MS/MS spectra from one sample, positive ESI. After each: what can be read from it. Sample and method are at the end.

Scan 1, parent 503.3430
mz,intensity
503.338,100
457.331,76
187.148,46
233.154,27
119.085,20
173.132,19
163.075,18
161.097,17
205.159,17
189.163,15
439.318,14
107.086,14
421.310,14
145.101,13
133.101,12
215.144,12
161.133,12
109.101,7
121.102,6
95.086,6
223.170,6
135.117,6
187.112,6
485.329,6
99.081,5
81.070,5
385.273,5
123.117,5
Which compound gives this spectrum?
Fragments with one fitting formula: 173.132 C13H17+, 161.133 C12H17+, 145.101 C11H13+, 135.117 C10H15+, 133.101 C10H13+, 123.117 C9H15+, 121.102 C9H13+, 119.085 C9H11+, 109.101 C8H13+, 107.086 C8H11+, 99.081 C6H11O+, 95.086 C7H11+, 81.070 C6H9+. Formula: undetermined. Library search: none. Retention time: 4.2 min.

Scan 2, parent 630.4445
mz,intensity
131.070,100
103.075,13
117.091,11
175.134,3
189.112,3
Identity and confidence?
Likely formula C30H60O12 ([M+NH4]+, ion C30H64NO12+). Retention time: 4.5 min.
Assigned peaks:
- m/z 103.075 C5H11O2+
- m/z 117.091 C6H13O2+
- m/z 131.070 C6H11O3+
Structure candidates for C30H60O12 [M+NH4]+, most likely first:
- CC(O)COC(C)COC(C)COC(C)COC(C)COC(C)COC(C)COC(C)COC(C)COC(C)C(=O)O (in silico) 0.17
- CC(O)COC(C)COC(C)COC(C)COC(C)COC(C)COC(C)COC(C)COC(C)COCCC(=O)O 0.06
- none of these 0.77

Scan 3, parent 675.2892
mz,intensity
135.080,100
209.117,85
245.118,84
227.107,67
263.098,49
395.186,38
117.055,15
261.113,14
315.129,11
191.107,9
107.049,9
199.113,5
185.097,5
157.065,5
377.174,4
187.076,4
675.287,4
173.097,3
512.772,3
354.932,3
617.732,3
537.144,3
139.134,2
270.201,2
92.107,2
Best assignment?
Fragments with one fitting formula: 117.055 C5H9O3+, 107.049 C7H7O+. Formula: undetermined. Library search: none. Retention time: 4.5 min.

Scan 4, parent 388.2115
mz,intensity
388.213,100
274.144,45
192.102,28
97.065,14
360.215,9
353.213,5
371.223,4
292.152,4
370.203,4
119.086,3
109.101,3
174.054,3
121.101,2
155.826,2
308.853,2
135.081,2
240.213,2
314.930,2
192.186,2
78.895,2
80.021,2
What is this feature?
Ion formula probably C22H30NO5+. Retention time: 4.4 min.
Assigned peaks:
- m/z 97.065 C6H9O+
- m/z 109.101 C8H13+
- m/z 119.086 C9H11+
- m/z 121.101 C9H13+
- m/z 135.081 C9H11O+
- m/z 192.102 C11H14NO2+
- m/z 274.144 C16H20NO3+
- m/z 360.215 C21H30NO4+ (CO lost)
- m/z 370.203 C22H28NO4+ (H2O lost)
- m/z 388.213 C22H30NO5+ (precursor)

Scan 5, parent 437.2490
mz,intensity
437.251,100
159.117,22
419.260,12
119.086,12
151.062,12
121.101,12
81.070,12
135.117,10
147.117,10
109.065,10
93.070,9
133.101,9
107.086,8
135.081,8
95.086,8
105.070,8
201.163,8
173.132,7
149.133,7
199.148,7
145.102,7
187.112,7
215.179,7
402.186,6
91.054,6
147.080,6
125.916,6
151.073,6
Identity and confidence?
Fragments with one fitting formula: 173.132 C13H17+, 159.117 C12H15+, 149.133 C11H17+, 147.117 C11H15+, 145.102 C11H13+, 135.117 C10H15+, 135.081 C9H11O+, 133.101 C10H13+, 121.101 C9H13+, 119.086 C9H11+, 109.065 C7H9O+, 107.086 C8H11+, 105.070 C8H9+, 95.086 C7H11+, 93.070 C7H9+, 91.054 C7H7+, 81.070 C6H9+. Commonly read as 91.054 (benzyl or tropylium), though other structures fit. Formula: undetermined. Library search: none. Retention time: 4.7 min.

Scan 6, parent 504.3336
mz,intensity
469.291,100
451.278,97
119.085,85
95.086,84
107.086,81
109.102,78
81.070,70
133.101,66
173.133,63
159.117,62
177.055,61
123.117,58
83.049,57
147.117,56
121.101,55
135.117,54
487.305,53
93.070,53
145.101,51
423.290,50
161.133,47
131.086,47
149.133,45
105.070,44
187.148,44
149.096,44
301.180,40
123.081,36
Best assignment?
Fragments with one fitting formula: 173.133 C13H17+, 161.133 C12H17+, 159.117 C12H15+, 149.133 C11H17+, 147.117 C11H15+, 145.101 C11H13+, 135.117 C10H15+, 133.101 C10H13+, 131.086 C10H11+, 123.117 C9H15+, 123.081 C8H11O+, 121.101 C9H13+, 119.085 C9H11+, 109.102 C8H13+, 107.086 C8H11+, 105.070 C8H9+, 95.086 C7H11+, 93.070 C7H9+, 81.070 C6H9+. Formula: undetermined. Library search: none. Retention time: 5.1 min.

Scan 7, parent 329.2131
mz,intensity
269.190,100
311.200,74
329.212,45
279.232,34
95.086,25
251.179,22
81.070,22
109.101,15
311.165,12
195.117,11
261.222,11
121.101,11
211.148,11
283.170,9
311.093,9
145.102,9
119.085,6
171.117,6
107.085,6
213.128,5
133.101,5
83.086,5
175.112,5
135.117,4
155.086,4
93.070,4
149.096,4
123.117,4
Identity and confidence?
Likely formula C21H28O3 ([M+H]+, ion C21H29O3+). Retention time: 4.4 min.
Assigned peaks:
- m/z 81.070 C6H9+
- m/z 83.086 C6H11+
- m/z 93.070 C7H9+
- m/z 95.086 C7H11+
- m/z 107.085 C8H11+
- m/z 109.101 C8H13+
- m/z 119.085 C9H11+
- m/z 121.101 C9H13+
- m/z 123.117 C9H15+
- m/z 133.101 C10H13+
- m/z 135.117 C10H15+
- m/z 145.102 C11H13+
- m/z 149.096 C10H13O+
- m/z 155.086 C12H11+
- m/z 171.117 C13H15+
- m/z 175.112 C12H15O+
- m/z 195.117 C15H15+
- m/z 211.148 C16H19+
- m/z 213.128 C15H17O+
- m/z 251.179 C19H23+ (C2H6O3 lost)
- m/z 269.190 C19H25O+ (C2H4O2 lost)
- m/z 283.170 C19H23O2+ (C2H6O lost)
- m/z 311.200 C21H27O2+ (H2O lost)
- m/z 329.212 C21H29O3+ (precursor)

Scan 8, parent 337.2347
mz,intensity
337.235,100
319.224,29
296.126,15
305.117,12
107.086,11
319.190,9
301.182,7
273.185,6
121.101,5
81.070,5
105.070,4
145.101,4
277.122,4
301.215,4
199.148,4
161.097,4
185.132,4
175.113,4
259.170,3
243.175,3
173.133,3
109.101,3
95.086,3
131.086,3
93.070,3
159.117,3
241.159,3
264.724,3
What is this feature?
Ion formula probably C18H34NaO4+. Retention time: 4.2 min.
Assigned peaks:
- m/z 81.070 C6H9+
- m/z 93.070 C7H9+
- m/z 95.086 C7H11+
- m/z 105.070 C8H9+
- m/z 107.086 C8H11+
- m/z 109.101 C8H13+
- m/z 121.101 C9H13+
- m/z 131.086 C10H11+
- m/z 145.101 C11H13+
- m/z 159.117 C12H15+
- m/z 161.097 C11H13O+
- m/z 173.133 C13H17+
- m/z 175.113 C12H15O+
- m/z 185.132 C14H17+
- m/z 199.148 C15H19+
- m/z 319.224 C18H32NaO3+ (H2O lost)
- m/z 337.235 C18H34NaO4+ (precursor)

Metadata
The study covers: Pseudomonas, Bacillus, Melon
Mass spectrometer: Q Exactive
Treatment: uninoculated control
Material: soil
Study: bacterized plants
MassIVE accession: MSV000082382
